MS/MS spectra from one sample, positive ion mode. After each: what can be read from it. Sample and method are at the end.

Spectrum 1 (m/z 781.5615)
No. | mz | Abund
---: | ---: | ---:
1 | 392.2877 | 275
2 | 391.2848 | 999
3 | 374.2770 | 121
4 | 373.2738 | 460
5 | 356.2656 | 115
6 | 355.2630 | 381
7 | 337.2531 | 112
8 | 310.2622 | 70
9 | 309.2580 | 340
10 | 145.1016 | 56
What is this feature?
Peaks explained: 373.2738 C24H37O3+, 355.2630 C24H35O2+, 145.1016 C11H13+. The ion is C48H77O8+. RT = 4.9 min

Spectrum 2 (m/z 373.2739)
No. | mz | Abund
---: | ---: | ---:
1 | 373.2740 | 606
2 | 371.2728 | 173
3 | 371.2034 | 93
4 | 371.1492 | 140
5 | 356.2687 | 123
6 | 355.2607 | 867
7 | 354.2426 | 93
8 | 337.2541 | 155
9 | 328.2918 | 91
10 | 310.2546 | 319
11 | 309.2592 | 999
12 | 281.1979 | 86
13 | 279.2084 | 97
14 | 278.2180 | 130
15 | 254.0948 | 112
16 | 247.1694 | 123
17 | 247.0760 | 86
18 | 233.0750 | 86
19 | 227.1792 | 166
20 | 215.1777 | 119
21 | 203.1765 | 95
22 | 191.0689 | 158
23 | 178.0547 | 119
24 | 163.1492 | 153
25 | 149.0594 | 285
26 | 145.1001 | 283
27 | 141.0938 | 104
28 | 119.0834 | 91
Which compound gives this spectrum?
Assigned ions: 149.0594 C9H9O2+, 145.1001 C11H13+. The ion is C24H37O3+. RT = 5.0 min

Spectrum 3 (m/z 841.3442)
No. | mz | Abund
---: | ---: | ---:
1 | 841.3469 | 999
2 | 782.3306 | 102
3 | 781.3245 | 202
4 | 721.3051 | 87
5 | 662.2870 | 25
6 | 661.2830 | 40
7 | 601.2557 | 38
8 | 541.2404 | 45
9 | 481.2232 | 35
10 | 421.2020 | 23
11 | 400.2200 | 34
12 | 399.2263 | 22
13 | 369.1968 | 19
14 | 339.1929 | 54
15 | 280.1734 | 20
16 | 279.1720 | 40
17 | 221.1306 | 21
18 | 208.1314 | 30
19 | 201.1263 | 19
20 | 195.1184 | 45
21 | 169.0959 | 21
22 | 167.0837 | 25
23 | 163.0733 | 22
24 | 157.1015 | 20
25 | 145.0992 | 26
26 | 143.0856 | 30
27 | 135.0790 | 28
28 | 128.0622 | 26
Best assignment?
Ion formula probably C38H58NaO19+. A better scan would help confirm this. (p = 0.81). RT = 5.0 min

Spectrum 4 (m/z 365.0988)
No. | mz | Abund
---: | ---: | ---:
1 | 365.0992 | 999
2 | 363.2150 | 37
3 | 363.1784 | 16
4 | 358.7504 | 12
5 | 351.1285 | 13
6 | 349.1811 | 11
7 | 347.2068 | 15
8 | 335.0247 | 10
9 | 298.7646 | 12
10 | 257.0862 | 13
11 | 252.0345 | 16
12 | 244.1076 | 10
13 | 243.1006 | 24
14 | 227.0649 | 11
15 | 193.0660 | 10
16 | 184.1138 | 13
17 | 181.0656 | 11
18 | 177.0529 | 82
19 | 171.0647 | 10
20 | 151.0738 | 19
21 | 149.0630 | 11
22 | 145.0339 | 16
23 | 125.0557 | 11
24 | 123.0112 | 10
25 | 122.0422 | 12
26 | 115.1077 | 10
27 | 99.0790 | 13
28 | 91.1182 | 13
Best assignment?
The ion is C19H18NaO6+. A better scan would help confirm this. RT = 5.0 min

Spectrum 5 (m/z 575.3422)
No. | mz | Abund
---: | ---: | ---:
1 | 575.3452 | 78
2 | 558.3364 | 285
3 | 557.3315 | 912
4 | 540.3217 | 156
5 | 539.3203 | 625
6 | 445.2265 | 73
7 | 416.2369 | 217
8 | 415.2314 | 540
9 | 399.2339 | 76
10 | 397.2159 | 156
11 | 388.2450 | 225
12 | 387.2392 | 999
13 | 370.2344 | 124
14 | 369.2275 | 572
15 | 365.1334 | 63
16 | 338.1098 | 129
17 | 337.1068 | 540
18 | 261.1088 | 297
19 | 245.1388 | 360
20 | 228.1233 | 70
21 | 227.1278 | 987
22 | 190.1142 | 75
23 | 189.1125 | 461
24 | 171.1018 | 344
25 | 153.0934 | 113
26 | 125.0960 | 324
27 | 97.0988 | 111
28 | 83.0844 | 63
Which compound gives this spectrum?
Neutral losses: H2O to 557.3315, 2 H2O to 539.3203. Assigned ions: 557.3315 C29H49O10+, 227.1278 C12H19O4+. The ion is C29H51O11+. (p = 0.96). RT = 5.0 min

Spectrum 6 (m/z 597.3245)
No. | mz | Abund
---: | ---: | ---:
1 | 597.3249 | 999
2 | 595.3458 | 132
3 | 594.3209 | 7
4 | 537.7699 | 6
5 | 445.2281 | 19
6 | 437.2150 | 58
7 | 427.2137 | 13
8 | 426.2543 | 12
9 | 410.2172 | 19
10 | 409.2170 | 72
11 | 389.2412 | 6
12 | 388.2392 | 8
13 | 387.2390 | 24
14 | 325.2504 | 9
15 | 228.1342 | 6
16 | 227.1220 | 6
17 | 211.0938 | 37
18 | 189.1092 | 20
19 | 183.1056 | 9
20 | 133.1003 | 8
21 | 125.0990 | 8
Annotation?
The ion is C29H50NaO11+. This ion alone may not settle the call. RT = 5.0 min

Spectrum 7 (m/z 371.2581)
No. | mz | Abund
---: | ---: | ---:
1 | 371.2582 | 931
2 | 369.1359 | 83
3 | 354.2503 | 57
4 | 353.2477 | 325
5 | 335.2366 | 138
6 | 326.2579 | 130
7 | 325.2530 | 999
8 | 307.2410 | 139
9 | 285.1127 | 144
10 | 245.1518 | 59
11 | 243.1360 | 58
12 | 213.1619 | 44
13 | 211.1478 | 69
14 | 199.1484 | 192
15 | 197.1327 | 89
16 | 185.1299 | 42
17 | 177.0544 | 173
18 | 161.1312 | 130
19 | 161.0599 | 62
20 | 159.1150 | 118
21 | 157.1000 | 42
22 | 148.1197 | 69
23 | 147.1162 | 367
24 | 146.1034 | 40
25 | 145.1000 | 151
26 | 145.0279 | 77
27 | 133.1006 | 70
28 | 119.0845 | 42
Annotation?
Neutral losses: H2O to 353.2477, 2 H2O to 335.2366, CH2O2 + H2O to 307.2410. Peaks explained: 353.2477 C24H33O2+, 147.1162 C11H15+. The ion is C24H35O3+. (p = 1.00). RT = 5.0 min.
Structure candidates for C24H34O3 [M+H]+, most likely first: CC(CCC(=O)O)C1CCC2C3C=CC4C=CCCC4(C)C3CC(=O)C12C (in silico): 0.10; 3-Oxo-5beta-chola-8(14),11-dien-24-oic Acid, CC(CCC(=O)O)C1CCC2=C3CCC4CC(=O)CCC4(C)C3C=CC21C: 0.04; other: 0.86

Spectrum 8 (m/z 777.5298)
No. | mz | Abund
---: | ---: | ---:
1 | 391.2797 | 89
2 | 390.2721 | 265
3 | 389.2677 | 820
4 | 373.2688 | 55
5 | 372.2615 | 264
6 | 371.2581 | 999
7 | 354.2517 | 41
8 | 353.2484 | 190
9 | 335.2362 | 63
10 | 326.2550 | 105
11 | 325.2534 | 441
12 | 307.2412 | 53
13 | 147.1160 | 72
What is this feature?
Ion formula probably C48H73O8+. A better scan would help confirm this. (p = 0.80). RT = 5.0 min

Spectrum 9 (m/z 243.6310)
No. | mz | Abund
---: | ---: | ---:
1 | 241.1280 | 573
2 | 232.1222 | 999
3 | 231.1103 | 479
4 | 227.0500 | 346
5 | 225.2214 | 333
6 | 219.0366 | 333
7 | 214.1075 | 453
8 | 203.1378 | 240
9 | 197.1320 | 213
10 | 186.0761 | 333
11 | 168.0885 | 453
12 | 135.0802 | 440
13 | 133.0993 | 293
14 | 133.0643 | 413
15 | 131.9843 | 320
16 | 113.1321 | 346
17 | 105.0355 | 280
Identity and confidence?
Formula: undetermined. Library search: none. RT = 5.0 min

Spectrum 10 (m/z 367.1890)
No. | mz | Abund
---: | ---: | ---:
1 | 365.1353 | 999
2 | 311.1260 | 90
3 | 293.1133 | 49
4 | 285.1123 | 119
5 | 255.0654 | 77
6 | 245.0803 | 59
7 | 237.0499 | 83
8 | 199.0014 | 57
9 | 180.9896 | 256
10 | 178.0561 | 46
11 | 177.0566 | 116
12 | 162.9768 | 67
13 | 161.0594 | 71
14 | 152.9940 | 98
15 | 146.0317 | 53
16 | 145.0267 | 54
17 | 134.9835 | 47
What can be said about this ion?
Ion formula probably C16H32O7P+. A better scan would help confirm this. Much of the strong signal is not assigned to this ion. RT = 5.0 min

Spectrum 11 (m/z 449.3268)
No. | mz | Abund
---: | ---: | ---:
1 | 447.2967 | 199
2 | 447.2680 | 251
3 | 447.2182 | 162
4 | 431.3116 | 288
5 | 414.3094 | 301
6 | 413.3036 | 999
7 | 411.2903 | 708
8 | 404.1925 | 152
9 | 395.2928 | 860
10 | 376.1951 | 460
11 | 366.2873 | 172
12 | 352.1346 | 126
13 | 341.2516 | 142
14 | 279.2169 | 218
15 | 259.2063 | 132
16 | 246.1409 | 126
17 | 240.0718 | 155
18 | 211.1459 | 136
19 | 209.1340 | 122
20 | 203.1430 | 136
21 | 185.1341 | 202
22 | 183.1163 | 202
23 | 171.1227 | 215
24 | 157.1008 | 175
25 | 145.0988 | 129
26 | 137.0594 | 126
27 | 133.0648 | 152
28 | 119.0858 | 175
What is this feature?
Neutral losses: 2 H2O to 413.3036. The ion is C27H45O5+. RT = 5.1 min

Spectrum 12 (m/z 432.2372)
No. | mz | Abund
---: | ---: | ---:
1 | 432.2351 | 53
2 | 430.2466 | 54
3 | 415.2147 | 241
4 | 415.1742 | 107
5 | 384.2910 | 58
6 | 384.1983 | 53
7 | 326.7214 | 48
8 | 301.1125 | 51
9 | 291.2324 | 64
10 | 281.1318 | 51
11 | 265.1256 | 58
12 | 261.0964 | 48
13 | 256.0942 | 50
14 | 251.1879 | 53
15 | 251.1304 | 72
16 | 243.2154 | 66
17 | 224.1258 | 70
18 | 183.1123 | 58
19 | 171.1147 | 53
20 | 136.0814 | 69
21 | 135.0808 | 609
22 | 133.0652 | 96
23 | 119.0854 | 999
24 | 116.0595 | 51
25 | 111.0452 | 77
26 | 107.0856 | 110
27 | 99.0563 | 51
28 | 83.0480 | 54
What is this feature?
Peaks explained: 135.0808 C9H11O+, 133.0652 C9H9O+, 119.0854 C9H11+, 107.0856 C8H11+, 83.0480 C5H7O+. Ion formula probably C24H34NO6+. (p = 0.54). RT = 5.1 min

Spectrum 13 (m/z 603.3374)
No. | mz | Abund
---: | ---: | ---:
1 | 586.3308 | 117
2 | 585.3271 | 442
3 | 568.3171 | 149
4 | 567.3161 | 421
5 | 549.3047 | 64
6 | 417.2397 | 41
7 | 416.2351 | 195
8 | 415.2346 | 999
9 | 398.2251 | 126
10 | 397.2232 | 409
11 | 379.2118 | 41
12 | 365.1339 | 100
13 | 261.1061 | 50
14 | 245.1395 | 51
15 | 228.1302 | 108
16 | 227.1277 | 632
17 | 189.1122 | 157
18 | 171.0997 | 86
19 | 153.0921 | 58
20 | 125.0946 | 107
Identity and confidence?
Neutral losses: 2 H2O to 567.3161. The ion is C30H51O12+. A better scan would help confirm this. RT = 5.1 min

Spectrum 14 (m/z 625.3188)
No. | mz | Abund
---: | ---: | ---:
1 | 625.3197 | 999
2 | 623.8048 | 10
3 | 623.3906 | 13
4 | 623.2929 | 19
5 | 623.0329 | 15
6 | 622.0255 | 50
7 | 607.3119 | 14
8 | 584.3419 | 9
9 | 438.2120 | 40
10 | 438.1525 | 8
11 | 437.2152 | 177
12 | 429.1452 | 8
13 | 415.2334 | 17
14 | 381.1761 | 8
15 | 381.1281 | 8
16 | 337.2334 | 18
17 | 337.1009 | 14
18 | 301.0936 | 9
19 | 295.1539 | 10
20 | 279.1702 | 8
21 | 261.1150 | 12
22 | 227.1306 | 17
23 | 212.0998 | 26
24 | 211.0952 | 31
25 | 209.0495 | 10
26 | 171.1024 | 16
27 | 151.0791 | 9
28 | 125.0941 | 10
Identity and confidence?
Main product ions: 437.2152 C23H33O8+, 337.2334 C18H34NaO4+, 211.0952 C11H15O4+. Ion formula probably C30H50NaO12+. (p = 0.55). RT = 5.1 min.
Structure candidates for C30H50O12 [M+Na]+, most likely first: CC(CC(=O)O)OC1OC(COC(=O)C(C)(C)C)C(OC(=O)C(C)(C)C)C(OC(=O)C(C)(C)C)C1OC(=O)C(C)(C)C: 0.20; other: 0.80

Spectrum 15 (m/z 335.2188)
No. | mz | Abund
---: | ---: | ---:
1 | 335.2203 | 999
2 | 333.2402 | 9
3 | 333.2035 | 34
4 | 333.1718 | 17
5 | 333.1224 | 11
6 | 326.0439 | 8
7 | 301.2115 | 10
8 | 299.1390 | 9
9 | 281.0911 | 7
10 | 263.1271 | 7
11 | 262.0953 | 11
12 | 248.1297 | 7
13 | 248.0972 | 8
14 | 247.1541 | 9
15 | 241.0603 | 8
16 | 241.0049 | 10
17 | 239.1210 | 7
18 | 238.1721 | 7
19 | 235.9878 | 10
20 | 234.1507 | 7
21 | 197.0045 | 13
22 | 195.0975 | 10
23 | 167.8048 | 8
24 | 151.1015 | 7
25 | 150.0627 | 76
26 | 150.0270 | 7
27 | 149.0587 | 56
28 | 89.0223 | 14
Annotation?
Main product ions: 149.0587 C9H9O2+, 89.0223 C3H5O3+. Ion formula probably C18H32NaO4+. RT = 5.1 min

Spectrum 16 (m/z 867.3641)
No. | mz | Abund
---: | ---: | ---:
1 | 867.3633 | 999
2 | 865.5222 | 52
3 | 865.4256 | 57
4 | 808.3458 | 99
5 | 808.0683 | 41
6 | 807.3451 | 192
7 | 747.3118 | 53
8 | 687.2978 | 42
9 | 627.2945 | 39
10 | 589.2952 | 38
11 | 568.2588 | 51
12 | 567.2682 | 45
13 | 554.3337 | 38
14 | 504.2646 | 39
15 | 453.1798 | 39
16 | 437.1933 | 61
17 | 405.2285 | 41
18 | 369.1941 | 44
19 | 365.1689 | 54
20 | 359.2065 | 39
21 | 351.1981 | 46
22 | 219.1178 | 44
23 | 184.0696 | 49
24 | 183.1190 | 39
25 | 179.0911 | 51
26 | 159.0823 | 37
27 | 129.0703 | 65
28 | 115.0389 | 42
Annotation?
Neutral losses: C6H12O6 to 687.2978. Ion formula probably C40H60NaO19+. A better scan would help confirm this. RT = 5.1 min

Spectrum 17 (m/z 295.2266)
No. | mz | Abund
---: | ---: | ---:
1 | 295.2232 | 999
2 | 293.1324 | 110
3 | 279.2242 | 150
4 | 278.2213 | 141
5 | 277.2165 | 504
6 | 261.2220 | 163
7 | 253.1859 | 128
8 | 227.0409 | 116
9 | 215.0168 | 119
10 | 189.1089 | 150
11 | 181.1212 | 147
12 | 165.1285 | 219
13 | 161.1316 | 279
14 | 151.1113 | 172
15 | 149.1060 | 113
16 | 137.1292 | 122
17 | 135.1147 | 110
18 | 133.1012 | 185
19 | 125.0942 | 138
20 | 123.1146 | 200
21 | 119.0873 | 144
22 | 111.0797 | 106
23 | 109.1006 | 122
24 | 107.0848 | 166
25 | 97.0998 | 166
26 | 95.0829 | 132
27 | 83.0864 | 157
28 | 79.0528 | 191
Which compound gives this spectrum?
Low-mass fragments fit 161.1316 C12H17+, 151.1113 C10H15O+, 133.1012 C10H13+. Formula: undetermined. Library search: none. RT = 5.2 min

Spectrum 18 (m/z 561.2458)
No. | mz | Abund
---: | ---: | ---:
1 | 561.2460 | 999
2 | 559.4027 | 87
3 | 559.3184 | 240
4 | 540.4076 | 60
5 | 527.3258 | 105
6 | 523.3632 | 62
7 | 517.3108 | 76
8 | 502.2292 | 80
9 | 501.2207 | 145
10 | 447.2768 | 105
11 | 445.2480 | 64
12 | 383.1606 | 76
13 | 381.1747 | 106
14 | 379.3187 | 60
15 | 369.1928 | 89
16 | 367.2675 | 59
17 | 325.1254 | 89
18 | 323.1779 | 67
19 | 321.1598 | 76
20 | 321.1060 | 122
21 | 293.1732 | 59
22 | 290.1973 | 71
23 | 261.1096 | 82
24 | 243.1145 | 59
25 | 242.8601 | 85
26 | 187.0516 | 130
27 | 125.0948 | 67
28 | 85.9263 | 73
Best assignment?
Fragments: 383.1606 C24H24NaO3+, 325.1254 C14H22NaO7+, 261.1096 C13H18NaO4+, 125.0948 C8H13O+. Ion formula probably C31H38NaO8+. RT = 5.2 min

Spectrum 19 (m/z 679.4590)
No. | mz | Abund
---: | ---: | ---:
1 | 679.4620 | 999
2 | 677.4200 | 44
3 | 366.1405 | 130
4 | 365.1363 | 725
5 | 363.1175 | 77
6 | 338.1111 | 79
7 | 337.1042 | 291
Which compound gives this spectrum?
Ion formula probably C33H68NaO12+. This ion alone may not settle the call. RT = 5.2 min

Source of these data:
Species: Homo sapiens
MS platform: maXis
Material: feces
Dataset: Danone fermentation study
Keywords: fecal, fermentation, fermented foods
Accession: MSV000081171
